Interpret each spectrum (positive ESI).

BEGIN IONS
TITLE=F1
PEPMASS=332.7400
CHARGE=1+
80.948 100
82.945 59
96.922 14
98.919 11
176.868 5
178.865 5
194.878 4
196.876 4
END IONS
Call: Likely inorganic or metal-containing ion. Retention 0.3 min.

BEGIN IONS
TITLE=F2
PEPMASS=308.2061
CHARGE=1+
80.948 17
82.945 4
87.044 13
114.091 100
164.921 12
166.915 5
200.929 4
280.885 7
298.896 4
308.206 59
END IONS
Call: Candidate ion formulas, none certain: C14H30NO6+, score 0.28. Low-mass fragments fit 114.091 C6H12NO+, 87.044 C4H7O2+. Retention 0.6 min.

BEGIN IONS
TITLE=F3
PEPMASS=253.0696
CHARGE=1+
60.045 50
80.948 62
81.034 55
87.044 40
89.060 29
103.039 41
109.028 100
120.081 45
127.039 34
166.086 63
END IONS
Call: Low-mass fragments fit 127.039 C6H7O3+, 109.028 C6H5O2+, 103.039 C4H7O3+, 89.060 C4H9O2+, 87.044 C4H7O2+, 81.034 C5H5O+, 60.045 C2H6NO+. Possible markers: 89.060 (polyethylene glycol unit). Retention 0.8 min.

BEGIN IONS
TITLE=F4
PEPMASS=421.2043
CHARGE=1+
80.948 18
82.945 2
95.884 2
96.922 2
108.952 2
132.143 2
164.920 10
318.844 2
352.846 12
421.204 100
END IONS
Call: Composition C17H34NaO10+; not identified further. This ion alone may not settle the call. Retention 0.8 min.

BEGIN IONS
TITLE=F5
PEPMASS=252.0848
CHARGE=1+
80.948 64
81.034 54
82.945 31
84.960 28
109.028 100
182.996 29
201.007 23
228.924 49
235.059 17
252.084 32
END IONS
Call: Composition C10H15NNaO5+; not identified further. This ion alone may not settle the call. Much of the strong signal is not assigned to this ion. Retention 0.9 min.

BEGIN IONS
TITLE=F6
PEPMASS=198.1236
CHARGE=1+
64.016 7
74.931 6
80.948 24
82.945 12
85.028 11 C4H5O2+ (loss of C5H11N3)
124.087 63 C6H10N3+ (loss of C3H6O2)
127.039 6
133.968 5
166.098 100 C8H12N3O+ (loss of CH4O)
198.124 88 C9H16N3O2+ (precursor)
END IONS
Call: Likely formula C9H15N3O2 ([M+H]+, ion C9H16N3O2+). Retention 1.6 min.

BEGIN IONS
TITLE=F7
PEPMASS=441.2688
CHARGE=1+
73.065 4
87.044 26 C4H7O2+
89.060 100 C4H9O2+
90.063 2
131.070 5 C6H11O3+
133.086 35
177.112 4
END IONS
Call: Composition C20H41O10+; not identified further. Class: Organooxygen compounds. Retention 2.0 min.
Candidates, with the chance of each: decaethylene glycol, OCCOCCOCCOCCOCCOCCOCCOCCOCCOCCO as [M+H-H2O]+ (20%) | CCOCCOCCOCCOCCOCCOCCOCCOCCC(=O)OC as [M+H]+ (10%) | C=COCCOCCOCCOCCOCCOCCOCCOCCOCCO as [M+H]+ (in silico) (7%) | 1,4,7,10,13,16,19,22,25,28-decaoxacyclotriacontane, C1COCCOCCOCCOCCOCCOCCOCCOCCOCCO1 as [M+H]+ (5%) | something else (58%)

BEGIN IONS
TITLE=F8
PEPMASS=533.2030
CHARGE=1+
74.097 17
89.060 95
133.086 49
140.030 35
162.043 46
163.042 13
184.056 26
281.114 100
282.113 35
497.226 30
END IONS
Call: Neutral losses: HCl to 497.226. Low-mass fragments fit 89.060 C4H9O2+, 74.097 C4H12N+. Possible markers: 89.060 (polyethylene glycol unit). Retention 2.0 min.

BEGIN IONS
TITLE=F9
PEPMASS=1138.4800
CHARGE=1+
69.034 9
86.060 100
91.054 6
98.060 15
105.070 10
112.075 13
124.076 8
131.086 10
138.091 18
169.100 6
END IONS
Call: Low-mass fragments fit 138.091 C8H12NO+, 131.086 C10H11+, 124.076 C7H10NO+, 112.075 C6H10NO+, 105.070 C8H9+, 98.060 C5H8NO+, 91.054 C7H7+, 86.060 C4H8NO+, 69.034 C4H5O+. Retention 2.9 min.

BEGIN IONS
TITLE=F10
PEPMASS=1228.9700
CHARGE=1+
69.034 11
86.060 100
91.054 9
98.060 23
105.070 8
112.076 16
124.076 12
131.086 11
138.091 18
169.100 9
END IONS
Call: Low-mass fragments fit 138.091 C8H12NO+, 131.086 C10H11+, 124.076 C7H10NO+, 112.076 C6H10NO+, 105.070 C8H9+, 98.060 C5H8NO+, 91.054 C7H7+, 86.060 C4H8NO+, 69.034 C4H5O+. Retention 3.0 min.

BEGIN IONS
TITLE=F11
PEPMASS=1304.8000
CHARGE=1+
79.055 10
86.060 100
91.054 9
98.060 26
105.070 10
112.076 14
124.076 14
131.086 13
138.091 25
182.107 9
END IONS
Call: Low-mass fragments fit 138.091 C8H12NO+, 131.086 C10H11+, 124.076 C7H10NO+, 112.076 C6H10NO+, 105.070 C8H9+, 98.060 C5H8NO+, 91.054 C7H7+, 86.060 C4H8NO+, 79.055 C6H7+. Retention 3.1 min.

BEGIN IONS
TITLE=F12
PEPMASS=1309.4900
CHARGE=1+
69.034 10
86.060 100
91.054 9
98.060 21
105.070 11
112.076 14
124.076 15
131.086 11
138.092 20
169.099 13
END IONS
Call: Low-mass fragments fit 138.092 C8H12NO+, 131.086 C10H11+, 124.076 C7H10NO+, 112.076 C6H10NO+, 105.070 C8H9+, 98.060 C5H8NO+, 91.054 C7H7+, 86.060 C4H8NO+, 69.034 C4H5O+. Retention 3.3 min.

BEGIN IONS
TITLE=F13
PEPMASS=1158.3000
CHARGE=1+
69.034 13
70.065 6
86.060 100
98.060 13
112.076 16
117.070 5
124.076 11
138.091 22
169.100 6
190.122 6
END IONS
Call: Low-mass fragments fit 138.091 C8H12NO+, 124.076 C7H10NO+, 117.070 C9H9+, 112.076 C6H10NO+, 98.060 C5H8NO+, 86.060 C4H8NO+, 70.065 C4H8N+, 69.034 C4H5O+. Retention 3.4 min.

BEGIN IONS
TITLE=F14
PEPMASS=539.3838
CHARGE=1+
98.096 6 C6H12N+
124.112 2 C8H14N+
208.170 2 C13H22NO+
286.217 3 C19H28NO+
304.225 2
439.297 2 C27H39N2O3+ (loss of C6H12O)
481.261 2
503.362 2 C33H47N2O2+ (loss of 2 H2O)
521.373 10 C33H49N2O3+ (loss of H2O)
539.384 100 C33H51N2O4+ (precursor)
END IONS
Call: Likely formula C33H50N2O4 ([M+H]+, ion C33H51N2O4+). Retention 3.5 min.

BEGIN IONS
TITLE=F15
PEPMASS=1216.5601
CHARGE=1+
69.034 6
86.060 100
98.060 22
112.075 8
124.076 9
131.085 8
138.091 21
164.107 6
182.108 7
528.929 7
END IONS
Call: Low-mass fragments fit 164.107 C10H14NO+, 138.091 C8H12NO+, 131.085 C10H11+, 124.076 C7H10NO+, 112.075 C6H10NO+, 98.060 C5H8NO+, 86.060 C4H8NO+, 69.034 C4H5O+. Retention 3.7 min.

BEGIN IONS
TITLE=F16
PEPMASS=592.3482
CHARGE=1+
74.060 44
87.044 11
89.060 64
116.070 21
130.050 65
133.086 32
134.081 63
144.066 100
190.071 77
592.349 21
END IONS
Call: Candidate ion formulas, none certain: C32H50NO9+, score 0.76. Under C32H50NO9+: main product ions: 190.071 C7H12NO5+, 87.044 C4H7O2+. Retention 4.2 min.

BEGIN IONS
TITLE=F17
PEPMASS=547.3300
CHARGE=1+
73.029 6 C3H5O2+
80.948 8
87.044 11 C4H7O2+
89.060 100 C4H9O2+ (*CCOCCO)
131.070 3
133.086 53
177.112 12
END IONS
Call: Likely dodecaethylene glycol, OCCOCCOCCOCCOCCOCCOCCOCCOCCOCCOCCOCCO (C24H50O13, [M+H]+). Retention 5.3 min.
Candidates for C24H50O13 [M+H]+, with the chance of each: dodecaethylene glycol, OCCOCCOCCOCCOCCOCCOCCOCCOCCOCCOCCOCCO (84%) | something else (16%)

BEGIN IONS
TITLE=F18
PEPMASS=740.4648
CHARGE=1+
80.948 8
87.044 27 C4H7O2+
89.060 100 C4H9O2+ (*CCOCCO)
131.070 4 C6H11O3+
133.086 52
177.112 8
247.963 5
END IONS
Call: Likely HO-PEG16-OH, OCCOCCOCCOCCOCCOCCOCCOCCOCCOCCOCCOCCOCCOCCOCCOCCO (C32H66O17, [M+NH4]+). Class: Organooxygen compounds. Retention 7.2 min.
Candidates for C32H66O17 [M+NH4]+, with the chance of each: HO-PEG16-OH, OCCOCCOCCOCCOCCOCCOCCOCCOCCOCCOCCOCCOCCOCCOCCOCCO (83%) | something else (17%)

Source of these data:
Source given for the study: environmental samples
Acquired on: Q Exactive
Preparation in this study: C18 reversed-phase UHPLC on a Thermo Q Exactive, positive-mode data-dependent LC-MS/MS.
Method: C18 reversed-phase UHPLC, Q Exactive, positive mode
Data set: EMP 500 Metabolomics
Tags: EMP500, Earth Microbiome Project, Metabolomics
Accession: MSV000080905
